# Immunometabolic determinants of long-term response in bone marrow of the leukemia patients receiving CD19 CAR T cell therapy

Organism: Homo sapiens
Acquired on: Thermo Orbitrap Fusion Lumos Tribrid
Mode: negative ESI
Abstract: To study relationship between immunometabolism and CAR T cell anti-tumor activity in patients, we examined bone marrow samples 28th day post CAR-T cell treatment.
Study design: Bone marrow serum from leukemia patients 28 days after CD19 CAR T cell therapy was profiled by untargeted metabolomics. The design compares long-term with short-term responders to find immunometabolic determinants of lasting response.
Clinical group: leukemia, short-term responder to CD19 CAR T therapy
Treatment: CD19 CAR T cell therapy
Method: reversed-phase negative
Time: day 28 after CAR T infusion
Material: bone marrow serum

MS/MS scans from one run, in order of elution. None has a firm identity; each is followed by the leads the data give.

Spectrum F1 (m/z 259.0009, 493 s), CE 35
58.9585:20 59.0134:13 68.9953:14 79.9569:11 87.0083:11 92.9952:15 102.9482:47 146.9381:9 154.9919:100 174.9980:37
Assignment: No confident formula. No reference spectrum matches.

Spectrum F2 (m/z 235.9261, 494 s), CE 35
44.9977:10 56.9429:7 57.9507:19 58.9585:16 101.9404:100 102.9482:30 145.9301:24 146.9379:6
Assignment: Reads as inorganic or metal-containing ion.

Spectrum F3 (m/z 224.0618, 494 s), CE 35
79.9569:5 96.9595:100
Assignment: Reads as multiply charged ion. Another ion of the same compound would help confirm this.

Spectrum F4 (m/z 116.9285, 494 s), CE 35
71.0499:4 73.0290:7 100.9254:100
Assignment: Reads as inorganic or metal-containing ion.

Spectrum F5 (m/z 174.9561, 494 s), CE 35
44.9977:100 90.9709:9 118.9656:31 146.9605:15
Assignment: Reads as inorganic or metal-containing ion.

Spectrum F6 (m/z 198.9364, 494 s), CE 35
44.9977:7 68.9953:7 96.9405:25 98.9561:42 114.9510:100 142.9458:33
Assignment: Reads as inorganic or metal-containing ion.

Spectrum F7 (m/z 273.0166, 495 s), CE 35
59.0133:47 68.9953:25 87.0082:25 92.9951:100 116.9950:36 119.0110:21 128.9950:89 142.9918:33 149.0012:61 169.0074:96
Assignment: No confident formula. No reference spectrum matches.

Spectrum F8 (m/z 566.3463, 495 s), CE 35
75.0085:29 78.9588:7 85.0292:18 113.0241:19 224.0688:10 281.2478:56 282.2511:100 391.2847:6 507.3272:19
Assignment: Composition C27H53NO9P-; not identified further. Class: Glycerophospholipids.
Peak assignments: 281.2478 C18H33O2- | 224.0688 C7H15NO5P- | 113.0241 C5H5O3- | 85.0292 C4H5O2- | 78.9588 O3P- | 75.0085 C2H3O3-

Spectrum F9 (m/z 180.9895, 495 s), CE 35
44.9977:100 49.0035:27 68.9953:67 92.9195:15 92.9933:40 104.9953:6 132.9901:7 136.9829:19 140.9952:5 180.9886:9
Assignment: Composition C4F7-; not identified further. Another ion of the same compound would help confirm this. Much of the strong signal is not assigned to this ion.

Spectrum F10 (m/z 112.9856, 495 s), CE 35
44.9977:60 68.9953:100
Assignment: Likely Trifluoroacetic acid, O=C(O)C(F)(F)F (C2HF3O2, [M-H]-). Class: Carboxylic acids and derivatives.
Chance of each structure for C2HF3O2 [M-H]-: Trifluoroacetic acid, O=C(O)C(F)(F)F (0.81) | something else (0.19)
Peak assignments: 68.9953 CF3- (loss of CO2)

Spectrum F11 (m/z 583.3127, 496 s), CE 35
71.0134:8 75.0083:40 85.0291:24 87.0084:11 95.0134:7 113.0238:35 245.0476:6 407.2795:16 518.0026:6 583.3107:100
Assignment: Tentatively CC(CCC(=O)O)C1CCC2C3C(OC4OC(C(=O)O)C(O)C(O)C4O)C(O)C4CC(O)CCC4(C)C3CCC12C or a related isomer (C30H48O11, [M-H]-). Class: Steroids and steroid derivatives.
Chance of each structure for C30H48O11 [M-H]-: CC(CCC(=O)O)C1CCC2C3C(OC4OC(C(=O)O)C(O)C(O)C4O)C(O)C4CC(O)CCC4(C)C3CCC12C (0.14) | Cholic acid glucuronide, CC(CCC(=O)O)C1CCC2C3C(O)CC4CC(OC5OC(C(=O)O)C(O)C(O)C5O)CCC4(C)C3CC(O)C12C (0.05) | hyocholate 6-O-(beta-glucuronate), CC(CCC(=O)O)C1CCC2C3C(O)C(OC4OC(C(=O)O)C(O)C(O)C4O)C4CC(O)CCC4(C)C3CCC12C (0.04) | hyocholoyl-24-O-(beta-glucuronate), CC(CCC(=O)OC1OC(C(=O)O)C(O)C(O)C1O)C1CCC2C3C(O)C(O)C4CC(O)CCC4(C)C3CCC12C (0.04) | something else (0.73)
Peak assignments: 583.3107 C30H47O11- precursor | 113.0238 C5H5O3- | 95.0134 C5H3O2- | 87.0084 C3H3O3- | 85.0291 C4H5O2- | 75.0083 C2H3O3- | 71.0134 C3H3O2-

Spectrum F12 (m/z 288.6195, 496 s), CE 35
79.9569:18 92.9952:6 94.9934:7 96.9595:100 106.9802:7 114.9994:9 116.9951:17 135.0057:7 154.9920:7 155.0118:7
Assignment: Reads as inorganic or metal-containing ion. A better scan would help confirm this. The spectrum may be mixed.

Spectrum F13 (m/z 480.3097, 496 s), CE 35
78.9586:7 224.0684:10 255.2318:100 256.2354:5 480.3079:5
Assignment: C23H47NO7P-; most likely C23H48NO7P as [M-H]-. No structure assigned. Class: Glycerophospholipids.
Chance of each structure for C23H48NO7P [M-H]-: CCCCCCCCCCCCCCCC(=O)OCC(O)COP(=O)(O)OCCN(C)C (0.30) | something else (0.70)
Peak assignments: 480.3079 C23H47NO7P- precursor | 255.2318 C16H31O2- | 224.0684 C7H15NO5P- | 78.9586 O3P-

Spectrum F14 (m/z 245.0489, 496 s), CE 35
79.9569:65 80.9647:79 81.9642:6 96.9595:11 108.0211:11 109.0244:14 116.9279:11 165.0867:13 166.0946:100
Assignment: C10H13O5S-; most likely C10H14O5S as [M-H]-. No structure assigned. Class: Organic sulfuric acids and derivatives.
Chance of each structure for C10H14O5S [M-H]-: (3-tert-butyl-4-hydroxyphenyl) hydrogen sulfate, CC(C)(C)c1cc(OS(=O)(=O)O)ccc1O (0.17) | something else (0.83)
Peak assignments: 108.0211 C6H4O2-• | 96.9595 HO4S- | 80.9647 HO3S-

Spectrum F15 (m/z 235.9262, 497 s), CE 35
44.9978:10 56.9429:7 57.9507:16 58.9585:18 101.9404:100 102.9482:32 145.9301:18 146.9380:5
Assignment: Reads as inorganic or metal-containing ion.

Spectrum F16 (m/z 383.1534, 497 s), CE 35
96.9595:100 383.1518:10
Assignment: Ion formula probably C19H27O6S-. A better scan would help confirm this.
Chance of each structure for C19H28O6S [M-H]-: 3beta-sulfooxy-16alpha-hydroxy-androst-5-en-17-one, CC12CCC3C(CC=C4CC(OS(=O)(=O)O)CCC43C)C1CC(O)C2=O (0.26) | something else (0.74)
Peak assignments: 383.1518 C19H27O6S- precursor | 96.9595 HO4S-

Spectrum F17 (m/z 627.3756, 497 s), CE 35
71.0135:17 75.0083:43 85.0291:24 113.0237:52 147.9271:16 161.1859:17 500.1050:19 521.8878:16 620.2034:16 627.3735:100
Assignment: Composition C33H55O11-; not identified further. A better scan would help confirm this.

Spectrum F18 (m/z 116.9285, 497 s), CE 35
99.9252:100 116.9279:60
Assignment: Reads as inorganic or metal-containing ion. A better scan would help confirm this.

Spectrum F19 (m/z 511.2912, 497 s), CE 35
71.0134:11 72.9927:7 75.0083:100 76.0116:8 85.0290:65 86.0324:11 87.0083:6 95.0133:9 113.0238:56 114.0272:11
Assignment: C27H43O9-; most likely C27H44O9 as [M-H]-. No structure assigned.
Peak assignments: 113.0238 C5H5O3- | 95.0133 C5H3O2- | 87.0083 C3H3O3- | 85.0290 C4H5O2- | 75.0083 C2H3O3- | 72.9927 C2HO3- | 71.0134 C3H3O2-

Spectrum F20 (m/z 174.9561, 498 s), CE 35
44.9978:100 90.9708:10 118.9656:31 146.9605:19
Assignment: Reads as inorganic or metal-containing ion.

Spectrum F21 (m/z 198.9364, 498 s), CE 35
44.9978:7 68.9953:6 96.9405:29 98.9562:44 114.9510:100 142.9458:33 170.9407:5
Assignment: Reads as inorganic or metal-containing ion.

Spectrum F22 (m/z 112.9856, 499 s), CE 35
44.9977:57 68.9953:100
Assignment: Likely Trifluoroacetic acid, O=C(O)C(F)(F)F (C2HF3O2, [M-H]-). Class: Carboxylic acids and derivatives.
Chance of each structure for C2HF3O2 [M-H]-: Trifluoroacetic acid, O=C(O)C(F)(F)F (0.81) | something else (0.19)
Peak assignments: 68.9953 CF3- (loss of CO2)

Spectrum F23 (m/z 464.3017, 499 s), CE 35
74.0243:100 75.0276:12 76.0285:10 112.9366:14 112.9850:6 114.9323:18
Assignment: Likely glycocholic acid, CC(CCC(=O)NCC(=O)O)C1CCC2C3C(O)CC4CC(O)CCC4(C)C3CC(O)C12C or a close isomer (C26H43NO6, [M-H]-). Class: Steroids and steroid derivatives. A better scan would help confirm this.
Chance of each structure for C26H43NO6 [M-H]-: glycocholic acid, CC(CCC(=O)NCC(=O)O)C1CCC2C3C(O)CC4CC(O)CCC4(C)C3CC(O)C12C (0.47) | glycohyocholic acid, CC(CCC(=O)NCC(=O)O)C1CCC2C3C(O)C(O)C4CC(O)CCC4(C)C3CCC12C (0.08) | CC(CCC(=O)NCC(=O)O)C1CCC2C3CC(O)C4CC(O)CCC4(C)C3CC(O)C12C (0.05) | CC(CCC(=O)NCC(=O)O)C1CCC2C3(O)CCC4CC(O)CCC4(C)C3CC(O)C12C (0.05) | something else (0.35)
Peak assignments: 74.0243 C2H4NO2-

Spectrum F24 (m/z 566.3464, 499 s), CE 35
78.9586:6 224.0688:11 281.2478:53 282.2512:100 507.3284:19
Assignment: Composition C27H53NO9P-; not identified further. Much of the strong signal is not assigned to this ion.

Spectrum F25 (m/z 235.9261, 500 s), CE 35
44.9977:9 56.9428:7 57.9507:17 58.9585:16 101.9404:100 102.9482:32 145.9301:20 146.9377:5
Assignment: Reads as inorganic or metal-containing ion.

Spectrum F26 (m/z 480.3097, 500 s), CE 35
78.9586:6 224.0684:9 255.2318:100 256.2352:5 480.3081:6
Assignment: C23H47NO7P-; most likely C23H48NO7P as [M-H]-. No structure assigned. Class: Glycerophospholipids.
Chance of each structure for C23H48NO7P [M-H]-: CCCCCCCCCCCCCCCC(=O)OCC(O)COP(=O)(O)OCCN(C)C (0.30) | something else (0.70)
Peak assignments: 480.3081 C23H47NO7P- precursor | 255.2318 C16H31O2- | 224.0684 C7H15NO5P- | 78.9586 O3P-

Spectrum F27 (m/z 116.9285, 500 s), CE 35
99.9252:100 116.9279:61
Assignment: Reads as inorganic or metal-containing ion. A better scan would help confirm this.

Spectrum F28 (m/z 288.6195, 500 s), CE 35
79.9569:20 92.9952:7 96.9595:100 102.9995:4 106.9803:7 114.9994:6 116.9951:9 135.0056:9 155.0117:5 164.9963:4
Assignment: Reads as inorganic or metal-containing ion. The spectrum may be mixed.

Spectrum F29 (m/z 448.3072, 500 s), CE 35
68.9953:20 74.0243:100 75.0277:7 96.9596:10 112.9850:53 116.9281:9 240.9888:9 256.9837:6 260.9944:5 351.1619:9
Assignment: Tentatively Glycoursodeoxycholic acid, CC(CCC(=O)NCC(=O)O)C1CCC2C3C(O)CC4CC(O)CCC4(C)C3CCC12C or a related isomer (C26H43NO5, [M-H]-).
Chance of each structure for C26H43NO5 [M-H]-: glycodeoxycholic acid, CC(CCC(=O)NCC(=O)O)C1CCC2C3CCC4CC(O)CCC4(C)C3CC(O)C12C (0.27) | Glycoursodeoxycholic acid, CC(CCC(=O)NCC(=O)O)C1CCC2C3C(O)CC4CC(O)CCC4(C)C3CCC12C (0.15) | Glycohyodeoxycholic acid, CC(CCC(=O)NCC(=O)O)C1CCC2C3CC(O)C4CC(O)CCC4(C)C3CCC12C (0.14) | something else (0.44)
Peak assignments: 74.0243 C2H4NO2-

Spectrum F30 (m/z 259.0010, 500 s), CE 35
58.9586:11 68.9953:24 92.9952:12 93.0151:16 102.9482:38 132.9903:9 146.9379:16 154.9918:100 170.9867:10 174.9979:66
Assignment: No confident formula. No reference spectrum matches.
